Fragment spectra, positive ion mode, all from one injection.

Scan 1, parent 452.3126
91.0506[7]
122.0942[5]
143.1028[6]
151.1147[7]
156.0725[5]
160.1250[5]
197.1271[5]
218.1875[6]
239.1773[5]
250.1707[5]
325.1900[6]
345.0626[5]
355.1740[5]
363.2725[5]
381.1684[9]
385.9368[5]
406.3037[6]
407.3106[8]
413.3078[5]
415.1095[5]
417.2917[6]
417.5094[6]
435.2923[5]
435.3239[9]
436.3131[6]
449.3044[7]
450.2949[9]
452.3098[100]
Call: Tentative composition C27H43NNaO3+. This ion alone may not settle the call. tR 4.0 min.

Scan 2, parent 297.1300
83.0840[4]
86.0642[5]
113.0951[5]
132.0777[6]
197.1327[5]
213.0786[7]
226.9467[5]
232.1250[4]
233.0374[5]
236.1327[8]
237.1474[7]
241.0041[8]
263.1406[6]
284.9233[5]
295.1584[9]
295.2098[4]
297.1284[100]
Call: Tentative composition C13H22NaO6+. A better scan would help confirm this. tR 4.2 min.

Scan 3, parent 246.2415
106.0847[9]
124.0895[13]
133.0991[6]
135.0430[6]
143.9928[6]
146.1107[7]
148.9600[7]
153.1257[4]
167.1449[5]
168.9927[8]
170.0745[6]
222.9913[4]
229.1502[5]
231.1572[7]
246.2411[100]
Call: Composition C14H32NO2+; not identified further. A better scan would help confirm this. tR 4.1 min.

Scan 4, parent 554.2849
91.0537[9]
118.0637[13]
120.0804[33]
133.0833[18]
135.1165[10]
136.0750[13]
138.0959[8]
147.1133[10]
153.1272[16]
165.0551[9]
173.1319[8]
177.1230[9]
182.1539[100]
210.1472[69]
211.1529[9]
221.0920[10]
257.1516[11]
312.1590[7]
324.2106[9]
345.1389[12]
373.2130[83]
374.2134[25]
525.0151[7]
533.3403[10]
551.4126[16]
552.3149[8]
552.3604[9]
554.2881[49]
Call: Fragments with one fitting formula: 173.1319 C13H17+, 136.0750 C8H10NO+, 135.1165 C10H15+, 120.0804 C8H10N+, 118.0637 C8H8N+, 91.0537 C7H7+. tR 4.3 min.

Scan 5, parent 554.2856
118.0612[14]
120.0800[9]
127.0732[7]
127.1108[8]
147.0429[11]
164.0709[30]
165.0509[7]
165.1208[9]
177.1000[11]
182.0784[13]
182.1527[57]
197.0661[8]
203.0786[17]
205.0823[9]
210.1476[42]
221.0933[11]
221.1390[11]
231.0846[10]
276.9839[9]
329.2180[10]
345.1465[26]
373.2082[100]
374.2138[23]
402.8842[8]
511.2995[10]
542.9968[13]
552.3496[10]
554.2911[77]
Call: Fragments with one fitting formula: 120.0800 C8H10N+. tR 4.3 min.

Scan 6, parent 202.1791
85.0987[1]
141.1256[1] (C9H17O+)
171.0844[2]
174.1836[19] (C10H24NO+)
175.1889[2]
184.1670[11]
202.1788[100] (C11H24NO2+ precursor)
Call: C11H24NO2+; most likely C11H23NO2 as [M+H]+. No structure assigned. A better scan would help confirm this. Confidence 0.90. tR 4.3 min.
Structure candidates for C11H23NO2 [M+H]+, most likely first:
- CCCCCCCCN(C=O)CCO (in silico): 16%
- something else: 84%

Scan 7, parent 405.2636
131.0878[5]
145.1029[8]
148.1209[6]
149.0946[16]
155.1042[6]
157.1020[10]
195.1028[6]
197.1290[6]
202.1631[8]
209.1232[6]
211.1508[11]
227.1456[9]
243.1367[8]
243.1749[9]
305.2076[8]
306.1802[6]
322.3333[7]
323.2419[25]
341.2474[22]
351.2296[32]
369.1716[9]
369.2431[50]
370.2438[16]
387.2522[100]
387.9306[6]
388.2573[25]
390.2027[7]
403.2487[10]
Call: C24H37O5+; most likely C24H36O5 as [M+H]+. No structure assigned. tR 4.0 min.

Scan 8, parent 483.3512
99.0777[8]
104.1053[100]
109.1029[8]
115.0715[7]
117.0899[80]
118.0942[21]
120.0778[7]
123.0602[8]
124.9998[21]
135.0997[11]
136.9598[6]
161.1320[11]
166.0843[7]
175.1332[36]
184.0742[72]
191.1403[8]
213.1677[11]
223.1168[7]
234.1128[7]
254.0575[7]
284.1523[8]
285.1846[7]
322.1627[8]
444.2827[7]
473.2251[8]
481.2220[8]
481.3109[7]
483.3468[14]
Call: Fragments with one fitting formula: 161.1320 C12H17+, 135.0997 C6H15O3+, 104.1053 C5H14NO+. tR 4.3 min.

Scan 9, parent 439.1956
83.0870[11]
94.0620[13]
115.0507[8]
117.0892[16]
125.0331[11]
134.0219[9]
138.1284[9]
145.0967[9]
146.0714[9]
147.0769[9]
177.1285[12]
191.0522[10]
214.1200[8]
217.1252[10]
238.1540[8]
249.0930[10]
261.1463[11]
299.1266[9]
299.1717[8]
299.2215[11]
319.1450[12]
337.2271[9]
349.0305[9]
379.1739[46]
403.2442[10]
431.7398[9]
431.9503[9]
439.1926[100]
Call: Tentative composition C20H32NaO9+. A better scan would help confirm this. tR 4.3 min.

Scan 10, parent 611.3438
108.0819[4]
133.0824[3]
150.0902[32] (C9H12NO+)
151.0959[4]
166.0874[6]
168.1001[61] (C9H14NO2+)
169.1038[10]
200.1695[3]
221.0951[2]
222.1507[2]
233.1633[8] (C14H21N2O+)
275.1750[21]
276.1695[5] (C15H22N3O2+)
277.1557[3]
291.1621[2]
293.1842[100] (C16H25N2O3+)
294.1862[11]
295.1906[3]
430.2412[3]
431.1883[2]
431.2346[3]
431.9301[2]
448.0222[2]
544.8157[2]
588.9919[2]
594.3477[3]
608.3236[2]
611.3407[64] (C33H47N4O7+ precursor)
Call: C33H47N4O7+; most likely C33H46N4O7 as [M+H]+. No structure assigned. Likely class: Tetrapyrroles and derivatives. A better scan would help confirm this. Confidence 0.79. tR 4.2 min.

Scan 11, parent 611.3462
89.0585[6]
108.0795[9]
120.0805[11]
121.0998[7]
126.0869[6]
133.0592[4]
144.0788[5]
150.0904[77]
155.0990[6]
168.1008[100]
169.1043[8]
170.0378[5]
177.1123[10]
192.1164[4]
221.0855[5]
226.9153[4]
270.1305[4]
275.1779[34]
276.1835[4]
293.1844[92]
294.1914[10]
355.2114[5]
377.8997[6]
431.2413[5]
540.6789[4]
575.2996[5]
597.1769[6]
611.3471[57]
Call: Fragments with one fitting formula: 150.0904 C9H12NO+, 121.0998 C9H13+, 120.0805 C8H10N+, 108.0795 C7H10N+, 89.0585 C4H9O2+. tR 4.2 min.

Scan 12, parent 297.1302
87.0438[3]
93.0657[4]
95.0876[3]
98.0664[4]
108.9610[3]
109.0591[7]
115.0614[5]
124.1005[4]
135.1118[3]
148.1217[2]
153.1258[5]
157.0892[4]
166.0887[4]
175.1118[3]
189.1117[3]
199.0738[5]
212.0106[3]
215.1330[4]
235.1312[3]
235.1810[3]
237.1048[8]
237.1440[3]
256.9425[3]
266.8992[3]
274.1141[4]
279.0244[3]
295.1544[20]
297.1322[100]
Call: Fragments with one fitting formula: 135.1118 C5H15N2O2+, 87.0438 C4H7O2+. tR 4.2 min.

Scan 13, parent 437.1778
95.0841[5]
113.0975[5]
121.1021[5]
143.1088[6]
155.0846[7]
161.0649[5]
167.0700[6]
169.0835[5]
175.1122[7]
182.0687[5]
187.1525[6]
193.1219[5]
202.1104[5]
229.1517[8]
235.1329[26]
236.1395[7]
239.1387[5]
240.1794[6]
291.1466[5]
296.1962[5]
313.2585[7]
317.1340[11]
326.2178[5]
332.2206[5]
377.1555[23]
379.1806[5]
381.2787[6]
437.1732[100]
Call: Tentative composition C20H30NaO9+. A better scan would help confirm this. tR 4.2 min.

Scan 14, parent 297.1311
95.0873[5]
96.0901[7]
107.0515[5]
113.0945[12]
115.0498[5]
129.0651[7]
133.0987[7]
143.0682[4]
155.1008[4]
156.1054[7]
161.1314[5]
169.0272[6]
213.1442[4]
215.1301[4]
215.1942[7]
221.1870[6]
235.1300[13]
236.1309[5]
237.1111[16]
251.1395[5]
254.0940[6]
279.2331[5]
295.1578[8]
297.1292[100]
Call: Tentative composition C13H22NaO6+. A better scan would help confirm this. tR 4.3 min.

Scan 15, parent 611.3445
80.0552[8]
133.0873[7]
148.0727[6]
150.0921[42]
151.1029[8]
166.0865[18]
168.0999[84] (C9H14NO2+)
177.1055[7]
183.0295[7]
214.1148[7]
273.1569[6] (C16H21N2O2+)
275.1765[33] (C21H23+)
291.1149[6]
293.1846[100] (C16H25N2O3+)
294.1850[28]
295.1866[7]
313.1501[7]
337.1729[9] (C17H25N2O5+)
397.2495[6] (C29H33O+)
430.1906[6]
430.2356[21] (C28H32NO3+)
437.2008[6] (C20H29N4O7+)
470.4465[6]
552.7159[6]
593.3288[7] (C33H45N4O6+)
603.3365[6]
609.3272[24]
611.3408[98] (C33H47N4O7+ precursor)
Call: C33H47N4O7+; most likely C33H46N4O7 as [M+H]+. No structure assigned. A better scan would help confirm this. Confidence 0.79. tR 4.2 min.

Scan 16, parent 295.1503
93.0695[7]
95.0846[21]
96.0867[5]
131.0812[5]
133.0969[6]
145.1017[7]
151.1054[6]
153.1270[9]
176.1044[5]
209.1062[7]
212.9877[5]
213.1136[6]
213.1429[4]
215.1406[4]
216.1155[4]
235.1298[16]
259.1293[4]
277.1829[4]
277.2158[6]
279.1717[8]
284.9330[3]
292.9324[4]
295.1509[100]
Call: Tentative composition C14H24NaO5+. A better scan would help confirm this. tR 4.3 min.

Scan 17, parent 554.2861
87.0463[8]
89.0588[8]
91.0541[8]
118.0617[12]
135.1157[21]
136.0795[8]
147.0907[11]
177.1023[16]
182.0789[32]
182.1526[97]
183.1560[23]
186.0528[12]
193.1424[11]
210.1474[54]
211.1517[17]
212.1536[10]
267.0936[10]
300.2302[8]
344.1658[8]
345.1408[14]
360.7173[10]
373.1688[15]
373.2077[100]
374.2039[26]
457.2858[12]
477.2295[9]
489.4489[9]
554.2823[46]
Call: Fragments with one fitting formula: 147.0907 C9H11N2+, 135.1157 C10H15+, 91.0541 C7H7+, 89.0588 C4H9O2+. tR 4.3 min.

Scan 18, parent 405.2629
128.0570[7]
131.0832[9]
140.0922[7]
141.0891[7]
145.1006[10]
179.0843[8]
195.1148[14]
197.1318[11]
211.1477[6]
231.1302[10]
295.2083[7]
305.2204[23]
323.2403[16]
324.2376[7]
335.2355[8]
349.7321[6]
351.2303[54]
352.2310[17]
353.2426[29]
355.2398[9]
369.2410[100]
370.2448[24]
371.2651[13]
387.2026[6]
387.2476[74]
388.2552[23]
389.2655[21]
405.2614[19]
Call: Composition C24H37O5+; not identified further. tR 4.1 min.

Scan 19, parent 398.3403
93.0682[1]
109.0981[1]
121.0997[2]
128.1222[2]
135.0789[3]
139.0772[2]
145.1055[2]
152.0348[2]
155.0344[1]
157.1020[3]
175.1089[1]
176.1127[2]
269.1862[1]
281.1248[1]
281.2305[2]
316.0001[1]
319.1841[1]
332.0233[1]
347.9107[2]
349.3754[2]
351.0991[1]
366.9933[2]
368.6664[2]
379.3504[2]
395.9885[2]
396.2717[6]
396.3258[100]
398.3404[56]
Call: Composition C27H44NO+; not identified further. A better scan would help confirm this. tR 4.3 min.

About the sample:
Organism: Homo sapiens
Acquired on: maXis
Study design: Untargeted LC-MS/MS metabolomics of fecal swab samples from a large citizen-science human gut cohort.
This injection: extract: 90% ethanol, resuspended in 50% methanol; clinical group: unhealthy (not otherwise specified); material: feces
Study: AmericanGut3K dataset
